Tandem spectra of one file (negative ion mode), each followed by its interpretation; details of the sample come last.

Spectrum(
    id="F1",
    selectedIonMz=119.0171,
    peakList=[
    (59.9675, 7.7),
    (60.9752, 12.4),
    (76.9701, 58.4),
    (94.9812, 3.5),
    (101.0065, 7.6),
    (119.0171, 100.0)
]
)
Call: Tentative composition C4H7O2S-. RT 3 s. Collision energy 77.
Peak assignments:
119.0171: C4H7O2S- precursor
101.0065: C4H5OS-
76.9701: CHO2S-
60.9752: CHOS-

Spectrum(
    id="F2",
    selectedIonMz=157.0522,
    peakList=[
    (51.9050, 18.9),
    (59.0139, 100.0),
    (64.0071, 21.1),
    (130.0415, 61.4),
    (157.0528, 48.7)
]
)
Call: The ion is C8H5N4-. This scan alone may not settle the call. The spectrum may be mixed. RT 4 s. Collision energy 77.

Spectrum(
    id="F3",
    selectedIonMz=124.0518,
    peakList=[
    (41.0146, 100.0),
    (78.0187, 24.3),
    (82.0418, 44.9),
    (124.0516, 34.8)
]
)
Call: Likely formula C5H7N3O ([M-H]-, ion C5H6N3O-). RT 4 s. Collision energy 77.
Peak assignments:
124.0516: C5H6N3O- precursor
82.0418: C3H4N3-

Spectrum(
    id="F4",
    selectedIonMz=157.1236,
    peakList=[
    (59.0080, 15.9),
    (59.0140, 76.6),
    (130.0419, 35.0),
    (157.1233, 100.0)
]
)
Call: The ion is C9H17O2-. This scan alone may not settle the call. The spectrum may be mixed. RT 4 s. Collision energy 77.
Peak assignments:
157.1233: C9H17O2- precursor
59.0140: C2H3O2-
Ranked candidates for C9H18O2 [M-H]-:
26% Heptyl acetate, CCCCCCCOC(C)=O
74% not listed

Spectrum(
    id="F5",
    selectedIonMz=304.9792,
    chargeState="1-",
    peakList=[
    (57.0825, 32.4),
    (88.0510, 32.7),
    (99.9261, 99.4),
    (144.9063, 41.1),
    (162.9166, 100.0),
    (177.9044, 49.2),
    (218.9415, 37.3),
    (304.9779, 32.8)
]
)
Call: Likely inorganic or metal-containing ion. RT 5 s. Collision energy 77.

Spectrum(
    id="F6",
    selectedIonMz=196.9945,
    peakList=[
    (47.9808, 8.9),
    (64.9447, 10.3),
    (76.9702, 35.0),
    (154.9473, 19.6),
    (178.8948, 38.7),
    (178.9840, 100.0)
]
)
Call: Likely inorganic or metal-containing ion. RT 5 s. Collision energy 77.

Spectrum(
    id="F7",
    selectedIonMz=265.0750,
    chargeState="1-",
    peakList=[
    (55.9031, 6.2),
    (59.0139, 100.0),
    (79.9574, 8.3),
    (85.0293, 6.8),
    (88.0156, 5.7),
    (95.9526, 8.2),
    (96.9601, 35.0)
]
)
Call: Tentative composition C10H17O6S-. This scan alone may not settle the call. RT 5 s. Collision energy 77.
Peak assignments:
96.9601: HO4S-
85.0293: C4H5O2-
59.0139: C2H3O2-

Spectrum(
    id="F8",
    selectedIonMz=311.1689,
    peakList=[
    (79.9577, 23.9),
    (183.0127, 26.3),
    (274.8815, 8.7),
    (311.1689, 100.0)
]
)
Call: Likely formula C17H28O3S ([M-H]-, ion C17H27O3S-). RT 6 s. Collision energy 77.
Peak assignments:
311.1689: C17H27O3S- precursor
183.0127: C8H7O3S-
Ranked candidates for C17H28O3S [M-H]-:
27% 4-undecylbenzenesulfonic acid, CCCCCCCCCCCc1ccc(S(=O)(=O)O)cc1
3% 2-undecan-4-ylbenzenesulfonic acid, CCCCCCCC(CCC)c1ccccc1S(=O)(=O)O
3% 4-undecan-2-ylbenzenesulfonic acid, CCCCCCCCCC(C)c1ccc(S(=O)(=O)O)cc1
67% not listed

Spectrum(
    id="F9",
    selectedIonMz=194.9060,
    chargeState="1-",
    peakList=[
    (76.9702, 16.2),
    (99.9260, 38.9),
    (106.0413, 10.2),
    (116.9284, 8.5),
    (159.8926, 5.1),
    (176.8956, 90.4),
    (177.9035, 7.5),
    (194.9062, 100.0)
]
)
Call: Likely inorganic or metal-containing ion. RT 6 s. Collision energy 77.

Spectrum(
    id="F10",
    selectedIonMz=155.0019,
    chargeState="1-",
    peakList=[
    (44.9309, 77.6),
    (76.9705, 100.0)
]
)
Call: The ion is C3H7O5S-. This scan alone may not settle the call. RT 6 s. Collision energy 77.
Peak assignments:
76.9705: CHO2S-
Ranked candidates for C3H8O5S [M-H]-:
8% methyl 2,2-dihydroxyethanesulfonate, COS(=O)(=O)CC(O)O
4% 2-hydroxypropan-2-yl hydrogen sulfate, CC(C)(O)OS(=O)(=O)O
3% LLQ, O=S(=O)(O)CC(O)CO
85% not listed

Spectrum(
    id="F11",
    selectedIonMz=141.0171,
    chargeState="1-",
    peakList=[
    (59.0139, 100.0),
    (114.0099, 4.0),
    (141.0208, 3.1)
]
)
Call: Tentative composition C4H6NaO4-. Another ion of the same compound would help confirm this. RT 6 s. Collision energy 77.
Peak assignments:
59.0139: C2H3O2-

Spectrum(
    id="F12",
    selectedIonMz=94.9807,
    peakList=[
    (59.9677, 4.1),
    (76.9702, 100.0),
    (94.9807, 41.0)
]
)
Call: The ion is CH3O3S-. This scan alone may not settle the call. RT 7 s. Collision energy 77.
Peak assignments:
94.9807: CH3O3S- precursor
76.9702: CHO2S-
Ranked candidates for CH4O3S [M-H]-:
26% Methanesulfonic acid, CS(=O)(=O)O
4% C=S(=O)(O)O
3% hydroxymethanesulfinic acid, O=S(O)CO
67% not listed

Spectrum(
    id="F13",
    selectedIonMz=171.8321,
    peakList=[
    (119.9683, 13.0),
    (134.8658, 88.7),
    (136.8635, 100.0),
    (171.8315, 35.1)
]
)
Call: Likely inorganic or metal-containing ion. This scan alone may not settle the call. The spectrum may be mixed. RT 7 s. Collision energy 77.

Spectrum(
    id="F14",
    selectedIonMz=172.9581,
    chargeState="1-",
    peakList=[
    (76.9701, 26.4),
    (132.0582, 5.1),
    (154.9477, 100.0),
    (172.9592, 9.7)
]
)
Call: The ion is C2H5O5S2-. This scan alone may not settle the call. RT 7 s. Collision energy 77.
Peak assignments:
172.9592: C2H5O5S2- precursor
154.9477: C2H3O4S2-
76.9701: CHO2S-

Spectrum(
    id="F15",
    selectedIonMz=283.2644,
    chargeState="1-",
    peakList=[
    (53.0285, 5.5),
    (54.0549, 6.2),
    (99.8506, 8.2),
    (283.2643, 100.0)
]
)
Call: The ion is C18H35O2-. RT 7 s. Collision energy 77.

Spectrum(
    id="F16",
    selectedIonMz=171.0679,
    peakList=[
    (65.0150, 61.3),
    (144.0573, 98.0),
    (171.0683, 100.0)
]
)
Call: Likely formula C9H8N4 ([M-H]-, ion C9H7N4-). RT 7 s. Collision energy 77.
Peak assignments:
171.0683: C9H7N4- precursor
144.0573: C8H6N3-
65.0150: C3HN2-

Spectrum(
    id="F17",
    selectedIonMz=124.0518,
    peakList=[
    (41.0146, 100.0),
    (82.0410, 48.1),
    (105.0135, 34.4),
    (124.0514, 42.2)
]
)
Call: Likely formula C5H7N3O ([M-H]-, ion C5H6N3O-). The spectrum may be mixed. RT 8 s. Collision energy 77.
Peak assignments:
124.0514: C5H6N3O- precursor
82.0410: C3H4N3-

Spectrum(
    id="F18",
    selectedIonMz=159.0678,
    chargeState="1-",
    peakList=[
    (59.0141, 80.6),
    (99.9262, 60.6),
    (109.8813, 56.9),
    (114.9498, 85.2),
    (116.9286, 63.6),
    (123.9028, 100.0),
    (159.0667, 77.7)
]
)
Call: The ion is C8H7N4-. This scan alone may not settle the call. Much of the strong signal is not assigned to this ion. The spectrum may be mixed. RT 8 s. Collision energy 77.

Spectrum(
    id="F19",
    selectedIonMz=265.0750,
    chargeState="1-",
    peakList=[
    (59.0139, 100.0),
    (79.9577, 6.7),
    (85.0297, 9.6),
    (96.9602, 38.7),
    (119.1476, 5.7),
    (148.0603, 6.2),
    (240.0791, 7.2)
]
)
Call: Tentative composition C10H17O6S-. This scan alone may not settle the call. RT 9 s. Collision energy 77.
Peak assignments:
96.9602: HO4S-
85.0297: C4H5O2-
59.0139: C2H3O2-

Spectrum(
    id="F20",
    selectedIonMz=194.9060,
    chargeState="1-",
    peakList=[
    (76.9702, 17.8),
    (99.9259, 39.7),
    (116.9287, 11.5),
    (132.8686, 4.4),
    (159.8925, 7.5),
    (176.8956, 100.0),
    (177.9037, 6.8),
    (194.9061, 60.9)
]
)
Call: Likely inorganic or metal-containing ion. RT 9 s. Collision energy 77.

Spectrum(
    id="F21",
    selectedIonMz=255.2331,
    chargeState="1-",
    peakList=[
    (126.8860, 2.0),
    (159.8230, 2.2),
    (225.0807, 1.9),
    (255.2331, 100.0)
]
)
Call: Tentative composition C16H31O2-. RT 10 s. Collision energy 77.

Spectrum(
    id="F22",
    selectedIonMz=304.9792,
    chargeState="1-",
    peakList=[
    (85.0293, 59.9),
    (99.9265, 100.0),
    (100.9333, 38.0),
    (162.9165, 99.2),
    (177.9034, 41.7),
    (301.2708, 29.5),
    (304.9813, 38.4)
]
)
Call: Likely inorganic or metal-containing ion. RT 10 s. Collision energy 77.

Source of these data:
Species: Escherichia coli
Instrument: Thermo Orbitrap Exploris 240
Treatment: untreated growth control
Time: 0 h
Material: bacterial cell pellet
Strain: clinical isolate
Dataset: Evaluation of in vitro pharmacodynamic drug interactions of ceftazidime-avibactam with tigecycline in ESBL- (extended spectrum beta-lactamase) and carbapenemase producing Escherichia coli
